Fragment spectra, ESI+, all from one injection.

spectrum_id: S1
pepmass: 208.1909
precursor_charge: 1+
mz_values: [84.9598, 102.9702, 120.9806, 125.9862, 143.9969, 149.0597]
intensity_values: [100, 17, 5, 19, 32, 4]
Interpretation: Ion formula probably C10H26NO3+. The call may need more than this one scan. Much of the strong signal is not assigned to this ion. It comes off at 148 s.

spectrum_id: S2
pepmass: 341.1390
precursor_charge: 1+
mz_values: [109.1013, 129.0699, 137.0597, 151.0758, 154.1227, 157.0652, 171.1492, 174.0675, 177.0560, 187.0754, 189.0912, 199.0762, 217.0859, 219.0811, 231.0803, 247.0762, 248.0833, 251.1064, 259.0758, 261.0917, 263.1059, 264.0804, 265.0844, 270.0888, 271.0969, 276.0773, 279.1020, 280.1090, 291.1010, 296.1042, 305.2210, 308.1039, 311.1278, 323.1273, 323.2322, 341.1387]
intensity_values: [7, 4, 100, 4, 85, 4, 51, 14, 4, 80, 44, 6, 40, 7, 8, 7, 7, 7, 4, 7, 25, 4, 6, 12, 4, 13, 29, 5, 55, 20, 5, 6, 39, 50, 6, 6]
label: ["C8H13+", null, "C8H9O2+", null, null, "C11H9O+ (loss of C9H12O4)", null, "C11H10O2+•", null, "C12H11O2+ (loss of C8H10O3)", "C12H13O2+ (loss of C8H8O3)", "C13H11O2+ (loss of C7H10O3)", "C13H13O3+ (loss of C7H8O2)", "C16H11O+ (loss of C4H10O4)", "C17H11O+ (loss of C3H10O4)", "C17H11O2+ (loss of C3H10O3)", null, "C17H15O2+ (loss of C3H6O3)", null, "C18H13O2+ (loss of C2H8O3)", "C18H15O2+ (loss of C2H6O3)", null, null, "C16H14O4+•", "C16H15O4+ (loss of C4H6O)", "C18H12O3+•", "C18H15O3+ (loss of C2H6O2)", null, "C19H15O3+ (loss of CH6O2)", "C18H16O4+•", null, null, "C19H19O4+ (loss of CH2O)", "C20H19O4+ (loss of H2O)", null, "C20H21O5+ precursor"]
Interpretation: Likely pinoresinol, COc1cc(C2OCC3C(c4ccc(O)c(OC)c4)OCC23)ccc1O (C20H22O6, [M+H-H2O]+). Estimated probability 0.70. It comes off at 174 s.
Chance of each structure for C20H22O6 [M+H-H2O]+: pinoresinol, COc1cc(C2OCC3C(c4ccc(O)c(OC)c4)OCC23)ccc1O 0.70 | COc1cc(C2c3cc(O)c(OC)cc3CC3C(O)OCC23)ccc1O 0.08 | COc1cc(C2c3cc(O)c(OC)cc3C(O)C3COCC23)ccc1O 0.07 | something else 0.15

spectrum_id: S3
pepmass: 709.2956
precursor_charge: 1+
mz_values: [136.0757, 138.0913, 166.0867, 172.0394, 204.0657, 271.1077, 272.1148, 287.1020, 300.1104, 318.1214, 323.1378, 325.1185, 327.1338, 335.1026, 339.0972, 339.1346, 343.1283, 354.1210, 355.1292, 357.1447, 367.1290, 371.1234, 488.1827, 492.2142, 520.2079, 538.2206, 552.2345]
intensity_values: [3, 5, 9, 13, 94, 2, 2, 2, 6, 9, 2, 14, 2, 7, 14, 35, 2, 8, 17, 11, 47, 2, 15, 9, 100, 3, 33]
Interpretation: Fragments with one fitting formula: 166.0867 C9H12NO2+, 138.0913 C8H12NO+. It comes off at 177 s.

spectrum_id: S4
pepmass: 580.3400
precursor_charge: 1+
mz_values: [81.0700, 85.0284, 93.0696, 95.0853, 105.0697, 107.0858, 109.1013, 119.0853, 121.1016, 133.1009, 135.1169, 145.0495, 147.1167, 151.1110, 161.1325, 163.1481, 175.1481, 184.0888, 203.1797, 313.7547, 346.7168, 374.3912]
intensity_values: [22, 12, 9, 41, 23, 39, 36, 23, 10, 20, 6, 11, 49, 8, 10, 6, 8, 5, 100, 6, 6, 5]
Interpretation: Candidate ion formulas, none certain: C31H51NO7P+, score 0.54. Top candidate: [M+H]+ of C31H50NO7P. Under C31H51NO7P+: fragment formulas: 203.1797 C15H23+, 175.1481 C13H19+, 163.1481 C12H19+, 161.1325 C12H17+, 151.1110 C10H15O+, 147.1167 C11H15+, 145.0495 C6H9O4+, 135.1169 C10H15+, 133.1009 C10H13+, 121.1016 C9H13+, 119.0853 C9H11+, 109.1013 C8H13+, 107.0858 C8H11+, 105.0697 C8H9+, 95.0853 C7H11+, 93.0696 C7H9+, 85.0284 C4H5O2+, 81.0700 C6H9+. It comes off at 184 s.

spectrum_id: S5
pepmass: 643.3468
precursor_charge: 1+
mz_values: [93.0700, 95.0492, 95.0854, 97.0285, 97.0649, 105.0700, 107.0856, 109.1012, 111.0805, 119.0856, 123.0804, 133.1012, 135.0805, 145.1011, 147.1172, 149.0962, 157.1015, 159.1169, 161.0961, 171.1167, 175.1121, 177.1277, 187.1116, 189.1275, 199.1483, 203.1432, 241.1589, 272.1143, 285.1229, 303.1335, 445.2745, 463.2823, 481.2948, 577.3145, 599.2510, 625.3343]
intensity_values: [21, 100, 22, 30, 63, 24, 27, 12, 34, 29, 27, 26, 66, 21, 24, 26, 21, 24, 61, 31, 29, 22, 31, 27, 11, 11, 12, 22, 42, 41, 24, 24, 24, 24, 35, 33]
label: ["C7H9+", "C6H7O+", "C7H11+", "C5H5O2+", "C6H9O+", "C8H9+", "C8H11+", "C8H13+", "C7H11O+", "C9H11+", "C8H11O+", "C10H13+", "C9H11O+", "C11H13+", "C11H15+", "C10H13O+", "C12H13+", "C12H15+", "C11H13O+", "C13H15+", "C12H15O+", "C12H17O+", "C13H15O+", "C13H17O+", "C15H19+", "C14H19O+", "C17H21O+", null, null, null, "C30H37O3+ (loss of C6H14O7)", null, "C30H41O5+ (loss of C6H10O5)", "C35H45O7+ (loss of CH6O3)", null, null]
Interpretation: C36H51O10+; most likely C36H50O10 as [M+H]+. No structure assigned. Estimated probability 0.73. It comes off at 208 s.

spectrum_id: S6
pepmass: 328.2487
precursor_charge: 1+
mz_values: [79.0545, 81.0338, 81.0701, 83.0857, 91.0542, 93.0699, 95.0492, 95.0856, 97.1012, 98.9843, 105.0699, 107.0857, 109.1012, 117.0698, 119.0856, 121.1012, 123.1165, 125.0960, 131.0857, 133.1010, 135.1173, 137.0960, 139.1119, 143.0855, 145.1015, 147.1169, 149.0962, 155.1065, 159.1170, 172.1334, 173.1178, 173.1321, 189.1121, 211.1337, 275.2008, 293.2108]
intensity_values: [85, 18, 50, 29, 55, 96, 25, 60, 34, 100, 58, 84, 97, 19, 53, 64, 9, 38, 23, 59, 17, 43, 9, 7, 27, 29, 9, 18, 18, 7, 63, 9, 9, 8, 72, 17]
label: ["C6H7+", "C5H5O+", "C6H9+", "C6H11+", "C7H7+", "C7H9+", "C6H7O+", "C7H11+", "C7H13+", null, "C8H9+", "C8H11+", "C8H13+", "C9H9+", "C9H11+", "C9H13+", "C9H15+", "C8H13O+", "C10H11+ (loss of C8H23NO4)", "C10H13+ (loss of C8H21NO4)", "C10H15+ (loss of C8H19NO4)", "C9H13O+ (loss of C9H21NO3)", "C9H15O+ (loss of C9H19NO3)", "C11H11+ (loss of C7H23NO4)", "C11H13+ (loss of C7H21NO4)", "C11H15+ (loss of C7H19NO4)", "C10H13O+ (loss of C8H21NO3)", "C9H15O2+ (loss of C9H19NO2)", "C12H15+ (loss of C6H19NO4)", "C9H18NO2+ (loss of C9H16O2)", "C9H17O3+ (loss of C9H17NO)", "C13H17+ (loss of C5H17NO4)", "C9H17O4+ (loss of C9H17N)", "C12H19O3+ (loss of C6H15NO)", "C18H27O2+ (loss of 2 H2O + NH3)", "C18H29O3+ (loss of H2O + NH3)"]
Interpretation: C18H34NO4+; most likely C18H30O4 as [M+NH4]+. No structure assigned. Estimated probability 0.95. It comes off at 278 s.

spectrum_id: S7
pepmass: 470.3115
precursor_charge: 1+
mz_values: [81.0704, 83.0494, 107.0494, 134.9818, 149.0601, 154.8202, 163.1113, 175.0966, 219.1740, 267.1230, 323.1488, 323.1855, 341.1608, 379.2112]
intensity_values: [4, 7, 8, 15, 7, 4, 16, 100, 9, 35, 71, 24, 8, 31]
label: [null, "C5H7O+", "C7H7O+", null, "C9H9O2+", null, "C11H15O+", "C8H15O4+", "C15H23O+", "C14H19O5+", null, "C18H27O5+ (loss of C7H17NO2)", "C17H25O7+ (loss of C8H19N)", null]
Interpretation: C25H44NO7+; most likely C25H40O7 as [M+NH4]+. No structure assigned. Estimated probability 0.84. It comes off at 306 s.
Chance of each structure for C25H40O7 [M+NH4]+: CCC(=O)OCC(CO)(CO)COC(=O)CCc1cc(C(C)(C)C)c(O)c(C(C)(C)C)c1 (in silico) 0.20 | something else 0.80

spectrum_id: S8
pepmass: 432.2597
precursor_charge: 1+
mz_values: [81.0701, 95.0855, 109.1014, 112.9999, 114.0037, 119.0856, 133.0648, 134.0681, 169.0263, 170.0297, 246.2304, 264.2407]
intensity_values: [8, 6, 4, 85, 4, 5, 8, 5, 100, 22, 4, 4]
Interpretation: Ion formula probably C21H38NO8+. The call may need more than this one scan. Much of the strong signal is not assigned to this ion. It comes off at 310 s.

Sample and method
Source: Cucumis melo
Acquired on: q-exactive
Study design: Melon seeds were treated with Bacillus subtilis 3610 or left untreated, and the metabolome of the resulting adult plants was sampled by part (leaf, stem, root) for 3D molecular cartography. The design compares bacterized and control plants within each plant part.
Time: 45 days plant
Treatment: untreated seeds (control)
Material: stem
Study: Bacterized plants 2 - control and 3610
Repository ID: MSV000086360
